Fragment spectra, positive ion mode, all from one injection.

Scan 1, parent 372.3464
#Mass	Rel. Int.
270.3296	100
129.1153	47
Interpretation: Tentative composition C22H46NO3+. A better scan would help confirm this. Elutes at 11.3 min.

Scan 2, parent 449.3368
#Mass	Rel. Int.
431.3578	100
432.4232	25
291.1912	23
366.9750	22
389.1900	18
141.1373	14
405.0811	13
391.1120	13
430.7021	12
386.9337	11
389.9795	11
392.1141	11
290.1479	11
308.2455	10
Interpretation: Tentative composition C26H45N2O4+. A better scan would help confirm this. Some main peaks are unassigned, so the spectrum may be mixed. Elutes at 11.6 min.

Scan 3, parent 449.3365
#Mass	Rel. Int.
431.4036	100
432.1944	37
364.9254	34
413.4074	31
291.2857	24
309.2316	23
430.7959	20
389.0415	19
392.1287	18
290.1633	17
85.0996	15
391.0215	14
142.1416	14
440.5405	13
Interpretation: Tentative composition C26H45N2O4+. A better scan would help confirm this. Some main peaks are unassigned, so the spectrum may be mixed. Elutes at 12.8 min.

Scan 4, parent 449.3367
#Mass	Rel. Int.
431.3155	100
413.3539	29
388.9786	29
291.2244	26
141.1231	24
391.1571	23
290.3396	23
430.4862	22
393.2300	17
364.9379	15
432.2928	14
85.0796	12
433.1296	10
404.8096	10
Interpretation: Tentative composition C26H45N2O4+. A better scan would help confirm this. Some main peaks are unassigned, so the spectrum may be mixed. Elutes at 13.0 min.

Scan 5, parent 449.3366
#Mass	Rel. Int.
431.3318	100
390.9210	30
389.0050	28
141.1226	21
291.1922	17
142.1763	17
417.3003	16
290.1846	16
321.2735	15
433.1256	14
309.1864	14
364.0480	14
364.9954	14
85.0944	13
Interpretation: Tentative composition C26H45N2O4+. Elutes at 12.5 min.

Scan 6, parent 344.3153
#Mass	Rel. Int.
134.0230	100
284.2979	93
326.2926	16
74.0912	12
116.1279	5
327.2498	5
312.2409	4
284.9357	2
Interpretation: Tentative composition C20H42NO3+. Elutes at 11.2 min.

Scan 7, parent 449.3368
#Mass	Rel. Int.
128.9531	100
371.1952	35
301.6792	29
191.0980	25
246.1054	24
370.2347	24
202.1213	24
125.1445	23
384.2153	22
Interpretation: Tentative composition C26H45N2O4+. A better scan would help confirm this. Elutes at 13.2 min.

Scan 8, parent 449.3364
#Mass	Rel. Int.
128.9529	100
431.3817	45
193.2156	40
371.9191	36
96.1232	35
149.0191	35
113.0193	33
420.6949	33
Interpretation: Tentative composition C26H45N2O4+. A better scan would help confirm this. Elutes at 12.2 min.

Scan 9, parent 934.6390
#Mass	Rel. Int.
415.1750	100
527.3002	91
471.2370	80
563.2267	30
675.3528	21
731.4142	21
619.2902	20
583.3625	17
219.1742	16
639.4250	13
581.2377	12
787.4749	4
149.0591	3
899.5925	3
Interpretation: [M+NH4]+ of C56H84O10; best candidate, uncertain: CC(C)(C)c1cc(CCC(=O)OCC(CO)(COC(=O)CCc2cc(C(C)(C)C)c(O)c(C(C)(C)C)c2)COC(=O)CCc2cc(C(C)(C)C)c(O)c(C(C)(C)C)c2)cc(C(C)(C)C)c1O. Elutes at 13.1 min.
Fragment ions: m/z 639.4250 C39H59O7+; m/z 583.3625 C35H51O7+; m/z 581.2377 C32H37O10+; m/z 527.3002 C31H43O7+; m/z 471.2370 C27H35O7+; m/z 415.1750 C23H27O7+; m/z 219.1742 C15H23O+
Possible structures for C56H84O10 [M+NH4]+ (probability): CC(C)(C)c1cc(CCC(=O)OCC(CO)(COC(=O)CCc2cc(C(C)(C)C)c(O)c(C(C)(C)C)c2)COC(=O)CCc2cc(C(C)(C)C)c(O)c(C(C)(C)C)c2)cc(C(C)(C)C)c1O 70%; other 30%

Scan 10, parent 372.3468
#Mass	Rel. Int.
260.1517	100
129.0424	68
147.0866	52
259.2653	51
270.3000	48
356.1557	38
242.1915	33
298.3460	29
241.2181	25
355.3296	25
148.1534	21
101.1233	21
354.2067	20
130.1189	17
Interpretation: Tentative composition C22H46NO3+. A better scan would help confirm this. Some main peaks are unassigned, so the spectrum may be mixed. Elutes at 11.7 min.

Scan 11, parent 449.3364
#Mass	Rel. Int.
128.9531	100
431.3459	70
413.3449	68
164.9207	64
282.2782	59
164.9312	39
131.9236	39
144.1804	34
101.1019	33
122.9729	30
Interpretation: Tentative composition C26H45N2O4+. A better scan would help confirm this. Elutes at 12.7 min.

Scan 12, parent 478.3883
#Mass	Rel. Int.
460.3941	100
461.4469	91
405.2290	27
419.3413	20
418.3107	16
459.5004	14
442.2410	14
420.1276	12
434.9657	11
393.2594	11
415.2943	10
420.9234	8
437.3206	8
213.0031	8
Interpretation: Tentative composition C29H52NO4+. A better scan would help confirm this. Some main peaks are unassigned, so the spectrum may be mixed. Elutes at 11.7 min.

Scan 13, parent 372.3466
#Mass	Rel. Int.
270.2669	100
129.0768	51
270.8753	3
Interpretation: Tentative composition C22H46NO3+. A better scan would help confirm this. Some main peaks are unassigned, so the spectrum may be mixed. Elutes at 11.4 min.

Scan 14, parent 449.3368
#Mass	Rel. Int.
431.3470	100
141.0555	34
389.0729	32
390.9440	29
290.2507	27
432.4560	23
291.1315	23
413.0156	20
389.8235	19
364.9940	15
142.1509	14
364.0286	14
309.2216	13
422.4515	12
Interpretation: Tentative composition C26H45N2O4+. A better scan would help confirm this. Some main peaks are unassigned, so the spectrum may be mixed. Elutes at 13.3 min.

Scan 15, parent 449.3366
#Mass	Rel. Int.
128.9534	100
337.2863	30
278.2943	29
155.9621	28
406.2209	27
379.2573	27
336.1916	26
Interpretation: Tentative composition C26H45N2O4+. A better scan would help confirm this. Elutes at 12.4 min.

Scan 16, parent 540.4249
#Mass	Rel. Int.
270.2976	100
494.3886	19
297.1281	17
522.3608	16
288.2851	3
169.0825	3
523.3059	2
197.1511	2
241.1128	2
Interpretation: Ion formula C31H58NO6+; adduct and structure open. A better scan would help confirm this. Elutes at 12.8 min.

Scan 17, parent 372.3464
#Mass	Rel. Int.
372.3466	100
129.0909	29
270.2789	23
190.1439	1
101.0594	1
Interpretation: Tentative composition C22H46NO3+. A better scan would help confirm this. Elutes at 12.0 min.
Fragment ions: m/z 372.3466 precursor; m/z 270.2789 C17H36NO+; m/z 129.0909 C7H13O2+

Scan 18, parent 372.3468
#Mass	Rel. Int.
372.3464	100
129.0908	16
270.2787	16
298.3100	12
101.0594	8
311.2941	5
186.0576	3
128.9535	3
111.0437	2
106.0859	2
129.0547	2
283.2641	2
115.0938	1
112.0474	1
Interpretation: Tentative composition C22H46NO3+. A better scan would help confirm this. Elutes at 11.7 min.
Fragment ions: m/z 372.3464 precursor; m/z 311.2941 C20H39O2+ (loss of C2H7NO); m/z 298.3100 C19H40NO+ (loss of C3H6O2); m/z 270.2787 C17H36NO+; m/z 129.0908 C7H13O2+; m/z 129.0547 C6H9O3+; m/z 111.0437 C6H7O2+; m/z 106.0859 C4H12NO2+; m/z 101.0594 C5H9O2+

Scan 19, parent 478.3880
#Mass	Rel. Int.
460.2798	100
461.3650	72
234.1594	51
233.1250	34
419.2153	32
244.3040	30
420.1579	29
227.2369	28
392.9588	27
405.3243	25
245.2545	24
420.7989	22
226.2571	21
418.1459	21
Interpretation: Tentative composition C29H52NO4+. A better scan would help confirm this. Some main peaks are unassigned, so the spectrum may be mixed. Elutes at 11.5 min.

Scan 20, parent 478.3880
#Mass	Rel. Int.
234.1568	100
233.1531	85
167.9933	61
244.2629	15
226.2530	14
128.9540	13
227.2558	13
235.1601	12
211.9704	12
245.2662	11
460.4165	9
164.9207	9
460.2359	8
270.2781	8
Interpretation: Tentative composition C29H52NO4+. A better scan would help confirm this. Elutes at 11.5 min.

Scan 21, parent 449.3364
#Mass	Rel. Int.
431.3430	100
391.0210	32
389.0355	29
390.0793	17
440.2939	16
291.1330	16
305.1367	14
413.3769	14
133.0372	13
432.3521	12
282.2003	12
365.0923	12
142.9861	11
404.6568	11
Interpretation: Tentative composition C26H45N2O4+. A better scan would help confirm this. Some main peaks are unassigned, so the spectrum may be mixed. Elutes at 12.2 min.

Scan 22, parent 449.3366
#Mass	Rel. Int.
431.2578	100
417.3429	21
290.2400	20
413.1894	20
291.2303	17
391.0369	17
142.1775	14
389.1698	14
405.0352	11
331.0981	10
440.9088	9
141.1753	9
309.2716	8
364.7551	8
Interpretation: Tentative composition C26H45N2O4+. A better scan would help confirm this. Some main peaks are unassigned, so the spectrum may be mixed. Elutes at 12.4 min.

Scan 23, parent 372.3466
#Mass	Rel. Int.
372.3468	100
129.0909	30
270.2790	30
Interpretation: Ion formula C22H46NO3+; adduct and structure open. A better scan would help confirm this. Elutes at 11.4 min.
Fragment ions: m/z 372.3468 precursor; m/z 270.2790 C17H36NO+; m/z 129.0909 C7H13O2+

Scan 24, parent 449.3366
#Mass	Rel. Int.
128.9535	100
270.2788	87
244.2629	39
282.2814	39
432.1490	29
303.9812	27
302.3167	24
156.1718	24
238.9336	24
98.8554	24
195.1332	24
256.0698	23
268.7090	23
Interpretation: Tentative composition C26H45N2O4+. A better scan would help confirm this. Elutes at 12.5 min.

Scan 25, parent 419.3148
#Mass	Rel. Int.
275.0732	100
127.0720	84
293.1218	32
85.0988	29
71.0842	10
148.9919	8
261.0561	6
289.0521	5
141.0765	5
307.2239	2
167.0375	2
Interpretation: Tentative composition C26H43O4+. A better scan would help confirm this. Some main peaks are unassigned, so the spectrum may be mixed. Elutes at 13.2 min.

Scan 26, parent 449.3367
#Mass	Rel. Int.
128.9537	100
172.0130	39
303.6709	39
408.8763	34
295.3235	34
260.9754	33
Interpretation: Ion formula C26H45N2O4+; adduct and structure open. A better scan would help confirm this. Elutes at 13.0 min.

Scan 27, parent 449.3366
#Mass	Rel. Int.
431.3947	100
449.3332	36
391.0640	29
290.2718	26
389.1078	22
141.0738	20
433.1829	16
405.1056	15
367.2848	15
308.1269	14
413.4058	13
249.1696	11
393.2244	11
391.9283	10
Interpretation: Tentative composition C26H45N2O4+. A better scan would help confirm this. Some main peaks are unassigned, so the spectrum may be mixed. Elutes at 11.8 min.

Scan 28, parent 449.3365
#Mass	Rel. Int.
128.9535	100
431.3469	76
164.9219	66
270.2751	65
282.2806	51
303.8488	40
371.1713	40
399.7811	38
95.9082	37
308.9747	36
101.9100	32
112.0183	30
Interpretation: Ion formula C26H45N2O4+; adduct and structure open. A better scan would help confirm this. Elutes at 12.8 min.

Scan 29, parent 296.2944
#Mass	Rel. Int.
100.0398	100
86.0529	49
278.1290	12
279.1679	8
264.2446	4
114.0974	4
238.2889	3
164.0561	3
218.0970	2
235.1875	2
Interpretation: Tentative composition C19H38NO+. A better scan would help confirm this. Elutes at 11.6 min.

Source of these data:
Species: Homo sapiens
Sample: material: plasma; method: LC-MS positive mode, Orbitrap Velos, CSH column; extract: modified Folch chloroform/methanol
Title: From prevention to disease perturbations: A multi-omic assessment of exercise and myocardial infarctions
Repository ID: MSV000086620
